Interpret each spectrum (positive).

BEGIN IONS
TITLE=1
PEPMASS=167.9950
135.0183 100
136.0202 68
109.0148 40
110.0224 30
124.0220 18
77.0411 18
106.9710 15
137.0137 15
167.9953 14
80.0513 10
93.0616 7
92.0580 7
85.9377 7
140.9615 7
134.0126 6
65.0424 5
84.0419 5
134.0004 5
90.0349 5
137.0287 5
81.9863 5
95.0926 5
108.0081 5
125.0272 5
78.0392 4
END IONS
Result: The ion is C7H6NS2+. A better scan would help confirm this. Much of the strong signal is not assigned to this ion. RT = 107 s

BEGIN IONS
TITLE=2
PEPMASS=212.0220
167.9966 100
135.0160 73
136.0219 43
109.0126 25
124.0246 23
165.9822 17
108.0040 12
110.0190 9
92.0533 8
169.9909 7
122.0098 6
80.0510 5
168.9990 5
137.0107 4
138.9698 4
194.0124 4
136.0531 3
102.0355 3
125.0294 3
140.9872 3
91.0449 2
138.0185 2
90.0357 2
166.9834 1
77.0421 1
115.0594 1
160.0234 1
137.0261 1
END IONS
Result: The ion is C9H10NOS2+. A better scan would help confirm this. RT = 107 s

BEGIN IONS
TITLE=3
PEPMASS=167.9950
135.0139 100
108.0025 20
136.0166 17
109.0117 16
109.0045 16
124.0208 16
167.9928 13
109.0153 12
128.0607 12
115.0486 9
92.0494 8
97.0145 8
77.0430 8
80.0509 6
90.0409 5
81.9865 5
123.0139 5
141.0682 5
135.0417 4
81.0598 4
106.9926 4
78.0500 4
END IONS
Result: Tentatively 2-Mercaptobenzothiazole, Sc1nc2ccccc2s1 (C7H5NS2, [M+H]+). A better scan would help confirm this. RT = 108 s.
Annotated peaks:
135.0139 C7H5NS+•
109.0117 C6H5S+ (loss of CHNS)
92.0494 C6H6N+ (loss of CS2)
Possible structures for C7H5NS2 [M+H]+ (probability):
54% 2-Mercaptobenzothiazole, Sc1nc2ccccc2s1
46% something else

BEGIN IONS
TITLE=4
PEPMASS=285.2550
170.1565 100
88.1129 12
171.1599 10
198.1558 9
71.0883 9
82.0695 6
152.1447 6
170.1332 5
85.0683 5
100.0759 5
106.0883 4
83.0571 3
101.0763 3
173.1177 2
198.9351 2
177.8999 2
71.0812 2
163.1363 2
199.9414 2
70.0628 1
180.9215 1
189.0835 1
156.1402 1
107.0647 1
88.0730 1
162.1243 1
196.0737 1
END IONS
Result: By mass alone: 152.1447 C10H18N+, 88.1129 C5H14N+. RT = 118 s

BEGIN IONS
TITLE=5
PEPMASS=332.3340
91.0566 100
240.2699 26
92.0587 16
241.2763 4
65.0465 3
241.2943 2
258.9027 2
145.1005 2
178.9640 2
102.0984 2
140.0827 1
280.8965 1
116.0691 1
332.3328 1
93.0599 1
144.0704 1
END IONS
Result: The ion is C23H42N+. A better scan would help confirm this. Much of the strong signal is not assigned to this ion. RT = 119 s

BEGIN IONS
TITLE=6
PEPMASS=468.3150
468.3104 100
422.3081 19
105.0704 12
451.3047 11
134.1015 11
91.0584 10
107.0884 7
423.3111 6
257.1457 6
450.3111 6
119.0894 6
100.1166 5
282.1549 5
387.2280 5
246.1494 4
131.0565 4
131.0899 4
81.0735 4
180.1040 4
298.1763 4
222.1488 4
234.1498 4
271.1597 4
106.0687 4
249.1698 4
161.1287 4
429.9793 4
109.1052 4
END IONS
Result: Neutral losses: CH2O2 to 422.3081. By mass alone: 105.0704 C8H9+. RT = 122 s

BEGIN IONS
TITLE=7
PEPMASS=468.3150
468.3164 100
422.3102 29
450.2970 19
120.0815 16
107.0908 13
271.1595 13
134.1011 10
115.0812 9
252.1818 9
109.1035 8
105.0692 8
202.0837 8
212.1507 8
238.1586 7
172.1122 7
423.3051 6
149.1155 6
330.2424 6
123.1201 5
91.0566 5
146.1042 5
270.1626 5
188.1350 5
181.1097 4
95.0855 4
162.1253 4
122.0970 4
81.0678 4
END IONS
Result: The ion is C29H42NO4+. RT = 122 s

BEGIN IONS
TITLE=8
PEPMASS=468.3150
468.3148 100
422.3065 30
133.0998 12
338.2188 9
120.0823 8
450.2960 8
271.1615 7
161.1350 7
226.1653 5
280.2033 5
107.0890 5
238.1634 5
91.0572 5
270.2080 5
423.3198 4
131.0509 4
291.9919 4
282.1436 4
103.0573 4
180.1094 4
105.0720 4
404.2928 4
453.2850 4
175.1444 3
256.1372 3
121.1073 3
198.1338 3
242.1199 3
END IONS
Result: The ion is C29H42NO4+. RT = 123 s

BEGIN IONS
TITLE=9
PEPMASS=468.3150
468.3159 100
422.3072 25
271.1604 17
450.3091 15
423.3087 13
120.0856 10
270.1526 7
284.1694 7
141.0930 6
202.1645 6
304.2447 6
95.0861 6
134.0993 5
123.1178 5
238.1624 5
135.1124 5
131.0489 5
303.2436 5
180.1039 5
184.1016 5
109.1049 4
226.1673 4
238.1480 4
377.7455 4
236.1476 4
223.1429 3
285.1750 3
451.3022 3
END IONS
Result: The ion is C29H42NO4+. A better scan would help confirm this. RT = 124 s

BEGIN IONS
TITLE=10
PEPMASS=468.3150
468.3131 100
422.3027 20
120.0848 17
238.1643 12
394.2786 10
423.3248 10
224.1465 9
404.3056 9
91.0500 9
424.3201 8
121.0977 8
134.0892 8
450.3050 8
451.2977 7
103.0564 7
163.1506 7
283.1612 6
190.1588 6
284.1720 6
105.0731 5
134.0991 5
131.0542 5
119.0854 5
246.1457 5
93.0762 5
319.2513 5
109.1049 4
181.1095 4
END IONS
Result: Tentative composition C29H42NO4+. RT = 125 s

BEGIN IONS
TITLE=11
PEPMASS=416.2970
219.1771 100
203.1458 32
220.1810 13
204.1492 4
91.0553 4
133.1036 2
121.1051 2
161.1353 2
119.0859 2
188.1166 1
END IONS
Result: Tentative composition C29H38NO+. Much of the strong signal is not assigned to this ion. RT = 125 s

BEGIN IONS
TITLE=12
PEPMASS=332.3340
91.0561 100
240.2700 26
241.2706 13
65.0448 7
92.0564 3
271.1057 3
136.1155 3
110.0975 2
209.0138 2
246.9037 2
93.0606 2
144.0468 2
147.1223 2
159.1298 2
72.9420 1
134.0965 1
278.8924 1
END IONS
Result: The ion is C23H42N+. A better scan would help confirm this. Much of the strong signal is not assigned to this ion. RT = 125 s

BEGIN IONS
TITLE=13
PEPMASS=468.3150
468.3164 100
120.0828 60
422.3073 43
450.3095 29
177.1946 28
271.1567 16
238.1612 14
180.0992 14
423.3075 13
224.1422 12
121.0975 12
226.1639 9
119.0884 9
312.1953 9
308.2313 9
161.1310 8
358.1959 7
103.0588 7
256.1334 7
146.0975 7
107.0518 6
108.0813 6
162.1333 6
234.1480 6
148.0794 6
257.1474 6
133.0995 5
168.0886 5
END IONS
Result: Tentative composition C29H42NO4+. RT = 125 s

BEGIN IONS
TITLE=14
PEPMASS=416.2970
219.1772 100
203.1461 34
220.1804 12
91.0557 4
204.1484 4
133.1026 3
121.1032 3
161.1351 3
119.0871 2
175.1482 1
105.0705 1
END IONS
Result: Tentative composition C29H38NO+. Much of the strong signal is not assigned to this ion. RT = 126 s

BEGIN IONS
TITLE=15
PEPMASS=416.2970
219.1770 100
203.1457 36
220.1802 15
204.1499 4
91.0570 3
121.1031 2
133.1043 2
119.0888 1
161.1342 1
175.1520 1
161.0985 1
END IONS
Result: Tentative composition C29H38NO+. Much of the strong signal is not assigned to this ion. RT = 127 s

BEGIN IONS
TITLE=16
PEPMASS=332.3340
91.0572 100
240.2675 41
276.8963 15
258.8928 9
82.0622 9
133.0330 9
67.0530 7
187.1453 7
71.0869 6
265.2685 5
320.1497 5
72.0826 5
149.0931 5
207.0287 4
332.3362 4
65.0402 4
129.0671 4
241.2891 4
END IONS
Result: The ion is C23H42N+. Much of the strong signal is not assigned to this ion. RT = 127 s

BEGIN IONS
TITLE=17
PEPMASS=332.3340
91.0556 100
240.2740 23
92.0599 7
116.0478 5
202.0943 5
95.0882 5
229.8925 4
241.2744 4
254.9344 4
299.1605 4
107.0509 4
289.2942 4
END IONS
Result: Likely Benzyl-dimethyl-tetradecylammonium, CCCCCCCCCCCCCC[N+](C)(C)Cc1ccccc1 or a close isomer (C23H42N, [M]+). A better scan would help confirm this. RT = 128 s.
Annotated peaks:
91.0556 C7H7+
Possible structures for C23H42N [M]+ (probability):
86% Benzyl-dimethyl-tetradecylammonium, CCCCCCCCCCCCCC[N+](C)(C)Cc1ccccc1
14% something else

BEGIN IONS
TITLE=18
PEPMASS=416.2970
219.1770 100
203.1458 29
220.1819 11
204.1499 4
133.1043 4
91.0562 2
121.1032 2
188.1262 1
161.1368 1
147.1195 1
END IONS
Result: Tentative composition C29H38NO+. Much of the strong signal is not assigned to this ion. RT = 128 s

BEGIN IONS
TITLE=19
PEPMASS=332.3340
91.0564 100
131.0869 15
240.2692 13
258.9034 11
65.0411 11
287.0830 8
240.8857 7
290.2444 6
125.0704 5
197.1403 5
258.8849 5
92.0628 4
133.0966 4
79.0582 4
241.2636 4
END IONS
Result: The ion is C23H42N+. A better scan would help confirm this. Much of the strong signal is not assigned to this ion. RT = 128 s

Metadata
Instrument: Xevo G2 Q-Tof
Preparation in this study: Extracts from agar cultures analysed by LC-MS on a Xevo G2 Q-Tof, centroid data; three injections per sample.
Medium: LB
Run type: medium control
Dataset: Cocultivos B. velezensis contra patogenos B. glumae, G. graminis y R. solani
Keywords: coculture
